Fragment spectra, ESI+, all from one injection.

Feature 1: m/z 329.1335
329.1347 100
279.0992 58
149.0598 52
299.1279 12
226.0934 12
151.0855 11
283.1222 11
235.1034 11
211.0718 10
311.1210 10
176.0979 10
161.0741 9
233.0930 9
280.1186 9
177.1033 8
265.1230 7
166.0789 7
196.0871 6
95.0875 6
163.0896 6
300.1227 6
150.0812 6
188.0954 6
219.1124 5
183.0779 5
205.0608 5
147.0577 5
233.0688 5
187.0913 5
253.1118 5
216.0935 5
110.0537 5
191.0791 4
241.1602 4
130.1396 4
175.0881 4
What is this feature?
Composition C14H21N2O7+; not identified further. This scan alone may not settle the call. Retention time: 2.0 min.

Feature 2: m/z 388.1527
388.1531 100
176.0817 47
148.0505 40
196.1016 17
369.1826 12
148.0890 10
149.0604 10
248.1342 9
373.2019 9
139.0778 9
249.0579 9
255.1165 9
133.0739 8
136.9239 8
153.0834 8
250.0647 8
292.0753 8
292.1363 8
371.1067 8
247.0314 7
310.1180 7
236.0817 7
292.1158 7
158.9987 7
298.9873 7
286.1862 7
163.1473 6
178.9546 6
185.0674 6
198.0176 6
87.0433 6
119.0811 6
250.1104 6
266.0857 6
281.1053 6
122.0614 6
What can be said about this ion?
Best ion formula, uncertain: C19H23ClN5O2+. (p = 0.58). Retention time: 2.5 min.
Candidates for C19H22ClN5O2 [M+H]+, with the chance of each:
  4'-hydroxytrazodone, O=c1n(CCCN2CCN(c3ccc(O)c(Cl)c3)CC2)nc2ccccn12 (15%)
  O=c1n(CCC[N+]2([O-])CCN(c3cccc(Cl)c3)CC2)nc2ccccn12 (6%)
  O=c1n(CCCN2CCN(c3ccc(Cl)c(O)c3)CC2)nc2ccccn12 (in silico) (3%)
  O=c1n(CCCN2CCN(c3ccc(Cl)cc3O)CC2)nc2ccccn12 (in silico) (3%)
  other (73%)
Peak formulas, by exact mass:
  388.1531: C19H23ClN5O2+ precursor
  310.1180: C14H19ClN4O2+•
  292.0753: C18H13ClN2+•
  281.1053: C14H18ClN2O2+
  250.1104: C13H17ClN3+
  236.0817: C14H10N3O+
  198.0176: C6H5ClN5O+
  196.1016: C12H17Cl+•
  176.0817: C9H10N3O+
  163.1473: C12H19+
  149.0604: C9H9O2+
  148.0890: C7H15ClN+
  148.0505: C7H6N3O+
  119.0811: C4H11N2O2+
  87.0433: C4H7O2+

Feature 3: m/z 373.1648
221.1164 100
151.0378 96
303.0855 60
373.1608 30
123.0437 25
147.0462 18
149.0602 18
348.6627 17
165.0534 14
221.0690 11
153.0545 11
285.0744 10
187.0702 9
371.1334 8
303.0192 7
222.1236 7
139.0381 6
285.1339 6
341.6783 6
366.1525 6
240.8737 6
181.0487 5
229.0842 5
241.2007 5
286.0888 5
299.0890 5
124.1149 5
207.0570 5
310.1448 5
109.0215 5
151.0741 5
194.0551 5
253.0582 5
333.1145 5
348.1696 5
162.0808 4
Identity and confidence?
Ion C21H25O6+, likely [M+H]+ of C21H24O6; structure open. This scan alone may not settle the call. (p = 0.73). Retention time: 2.9 min.
Peak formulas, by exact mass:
  373.1608: C21H25O6+ precursor
  303.0855: C16H15O6+
  285.1339: C14H21O6+
  285.0744: C16H13O5+
  221.1164: C13H17O3+
  181.0487: C9H9O4+
  165.0534: C9H9O3+
  153.0545: C8H9O3+
  151.0378: C8H7O3+
  149.0602: C9H9O2+
  139.0381: C7H7O3+
  123.0437: C7H7O2+

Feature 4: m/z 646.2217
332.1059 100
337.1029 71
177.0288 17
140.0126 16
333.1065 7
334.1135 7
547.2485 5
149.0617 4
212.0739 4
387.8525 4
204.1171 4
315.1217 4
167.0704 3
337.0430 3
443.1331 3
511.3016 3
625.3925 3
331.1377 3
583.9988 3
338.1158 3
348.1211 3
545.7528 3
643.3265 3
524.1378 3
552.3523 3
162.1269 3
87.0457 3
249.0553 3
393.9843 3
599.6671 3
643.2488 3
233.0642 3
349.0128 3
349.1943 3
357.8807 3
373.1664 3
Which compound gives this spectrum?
Formula candidates: C34H36N3O8S+ (83% of fragment height). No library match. Retention time: 4.3 min.

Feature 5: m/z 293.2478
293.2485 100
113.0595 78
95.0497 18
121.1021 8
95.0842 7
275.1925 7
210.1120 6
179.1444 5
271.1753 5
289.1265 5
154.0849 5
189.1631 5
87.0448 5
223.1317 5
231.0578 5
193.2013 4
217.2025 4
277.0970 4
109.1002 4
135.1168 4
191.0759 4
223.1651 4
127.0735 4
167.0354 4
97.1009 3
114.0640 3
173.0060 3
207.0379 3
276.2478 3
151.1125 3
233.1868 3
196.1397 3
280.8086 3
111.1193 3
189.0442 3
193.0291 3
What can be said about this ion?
Best ion formula, uncertain: C19H33O2+. (p = 0.83). Retention time: 6.3 min.
Candidates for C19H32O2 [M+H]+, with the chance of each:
  CC(C)=CCCCC(C)CC=CC(C)=CC(=O)OC(C)C (7%)
  CC(C=CCC(C)CCC1CC1(C)C)=CC(=O)OC(C)C (4%)
  CC(C=CCC(C)CCC(C)=C(C)C)=CC(=O)OC(C)C (4%)
  other (85%)
Peak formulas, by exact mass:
  293.2485: C19H33O2+ precursor
  189.1631: C14H21+
  151.1125: C10H15O+
  135.1168: C10H15+
  113.0595: C6H9O2+
  109.1002: C8H13+
  97.1009: C7H13+
  95.0497: C6H7O+
  87.0448: C4H7O2+

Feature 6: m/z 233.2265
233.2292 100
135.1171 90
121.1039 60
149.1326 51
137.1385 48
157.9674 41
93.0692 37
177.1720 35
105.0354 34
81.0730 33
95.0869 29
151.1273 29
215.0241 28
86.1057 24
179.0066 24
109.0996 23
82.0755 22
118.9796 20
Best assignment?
Best ion formula, uncertain: C17H29+. Retention time: 6.4 min.

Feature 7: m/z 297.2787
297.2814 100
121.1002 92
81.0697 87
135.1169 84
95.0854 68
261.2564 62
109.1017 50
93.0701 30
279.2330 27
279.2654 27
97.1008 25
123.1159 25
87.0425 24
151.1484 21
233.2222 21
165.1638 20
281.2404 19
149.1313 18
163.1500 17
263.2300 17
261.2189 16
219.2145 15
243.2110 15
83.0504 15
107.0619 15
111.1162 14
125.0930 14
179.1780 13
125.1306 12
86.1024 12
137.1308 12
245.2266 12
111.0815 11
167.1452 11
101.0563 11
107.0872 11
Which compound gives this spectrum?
Precursor loses 2 H2O to 261.2564. By mass alone: 165.1638 C12H21+, 151.1484 C11H19+, 111.1162 C8H15+, 97.1008 C7H13+, 95.0854 C7H11+, 93.0701 C7H9+, 81.0697 C6H9+. Formula: undetermined. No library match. Retention time: 6.4 min.

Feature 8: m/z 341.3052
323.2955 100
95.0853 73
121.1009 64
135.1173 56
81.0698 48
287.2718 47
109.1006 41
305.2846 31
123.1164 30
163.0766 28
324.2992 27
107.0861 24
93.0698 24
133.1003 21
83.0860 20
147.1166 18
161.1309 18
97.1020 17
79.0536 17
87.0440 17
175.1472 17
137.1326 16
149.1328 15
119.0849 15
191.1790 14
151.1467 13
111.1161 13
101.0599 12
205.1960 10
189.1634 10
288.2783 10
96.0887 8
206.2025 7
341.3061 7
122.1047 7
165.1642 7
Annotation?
Ion C21H41O3+, likely [M+H]+ of C21H40O3; structure open. (p = 0.98). Retention time: 6.6 min.
Candidates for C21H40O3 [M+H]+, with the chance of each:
  henicosa-12,15-diene-1,2,4-triol, CCCCCC=CCC=CCCCCCCCC(O)CC(O)CO (27%)
  henicosa-12,15-diene-1,2,3-triol, CCCCCC=CCC=CCCCCCCCCC(O)C(O)CO (5%)
  other (68%)
Peak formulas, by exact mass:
  341.3061: C21H41O3+ precursor
  305.2846: C21H37O+
  287.2718: C21H35+
  175.1472: C13H19+
  165.1642: C12H21+
  149.1328: C11H17+
  147.1166: C11H15+
  137.1326: C10H17+
  135.1173: C10H15+
  133.1003: C10H13+
  123.1164: C9H15+
  121.1009: C9H13+
  119.0849: C9H11+
  111.1161: C8H15+
  109.1006: C8H13+
  107.0861: C8H11+
  101.0599: C5H9O2+
  97.1020: C7H13+
  95.0853: C7H11+
  93.0698: C7H9+
  87.0440: C4H7O2+
  83.0860: C6H11+
  81.0698: C6H9+
  79.0536: C6H7+

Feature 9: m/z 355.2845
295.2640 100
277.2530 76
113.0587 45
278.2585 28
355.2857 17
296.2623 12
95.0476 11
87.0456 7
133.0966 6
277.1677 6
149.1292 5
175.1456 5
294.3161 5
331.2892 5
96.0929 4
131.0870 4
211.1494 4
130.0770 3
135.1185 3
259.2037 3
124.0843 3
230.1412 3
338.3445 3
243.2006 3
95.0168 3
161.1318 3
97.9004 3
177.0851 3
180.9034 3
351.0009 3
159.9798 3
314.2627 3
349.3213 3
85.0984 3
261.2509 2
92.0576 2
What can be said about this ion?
Precursor loses C2H4O2 to 295.2640. By mass alone: 133.0966 C5H13N2O2+. Formula: undetermined. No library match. Retention time: 7.4 min.

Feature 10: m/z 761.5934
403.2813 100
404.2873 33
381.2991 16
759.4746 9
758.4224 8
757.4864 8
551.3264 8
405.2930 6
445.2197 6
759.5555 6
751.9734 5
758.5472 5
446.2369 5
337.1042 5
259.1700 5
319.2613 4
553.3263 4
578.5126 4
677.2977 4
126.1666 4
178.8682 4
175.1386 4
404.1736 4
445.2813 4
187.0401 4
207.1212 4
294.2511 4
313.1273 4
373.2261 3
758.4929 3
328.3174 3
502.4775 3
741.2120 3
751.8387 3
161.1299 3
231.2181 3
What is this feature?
Best ion formula, uncertain: C46H81O8+. Retention time: 7.5 min.

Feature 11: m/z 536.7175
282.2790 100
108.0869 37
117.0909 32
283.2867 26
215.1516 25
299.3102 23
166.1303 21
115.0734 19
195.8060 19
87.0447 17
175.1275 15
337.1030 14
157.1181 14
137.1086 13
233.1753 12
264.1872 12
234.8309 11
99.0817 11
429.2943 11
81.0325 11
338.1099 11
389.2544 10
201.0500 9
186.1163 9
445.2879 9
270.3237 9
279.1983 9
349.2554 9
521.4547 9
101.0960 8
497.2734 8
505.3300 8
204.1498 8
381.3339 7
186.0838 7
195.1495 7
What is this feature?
By mass alone: 117.0909 C6H13O2+, 101.0960 C6H13O+. Formula: undetermined. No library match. Retention time: 8.8 min.

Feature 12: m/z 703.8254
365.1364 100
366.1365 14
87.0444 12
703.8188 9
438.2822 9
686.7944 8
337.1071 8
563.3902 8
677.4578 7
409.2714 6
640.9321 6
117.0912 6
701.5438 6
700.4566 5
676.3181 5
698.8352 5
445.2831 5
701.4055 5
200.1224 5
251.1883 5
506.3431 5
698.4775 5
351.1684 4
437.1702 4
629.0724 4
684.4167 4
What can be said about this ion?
By mass alone: 117.0912 C6H13O2+, 87.0444 C4H7O2+. Formula: undetermined. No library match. Retention time: 10.4 min.

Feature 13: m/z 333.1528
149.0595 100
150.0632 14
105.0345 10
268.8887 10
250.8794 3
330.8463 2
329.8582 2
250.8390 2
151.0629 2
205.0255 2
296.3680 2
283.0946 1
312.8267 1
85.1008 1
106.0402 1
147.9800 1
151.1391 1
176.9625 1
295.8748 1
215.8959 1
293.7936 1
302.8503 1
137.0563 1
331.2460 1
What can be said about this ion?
Tentatively Diethylene glycol dibenzoate, O=C(OCCOCCOC(=O)c1ccccc1)c1ccccc1 (C18H18O5, [M+NH4]+). What was isolated is the M+1 isotope of that ion. (p = 0.66). Retention time: 11.5 min.

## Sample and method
Source: Homo sapiens
Mass spectrometer: maXis
Study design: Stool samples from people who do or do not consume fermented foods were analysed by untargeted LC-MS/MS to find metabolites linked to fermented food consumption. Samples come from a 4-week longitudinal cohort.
Material: feces
Dataset: Danone fermentation study
Tags: fecal, fermentation, fermented foods
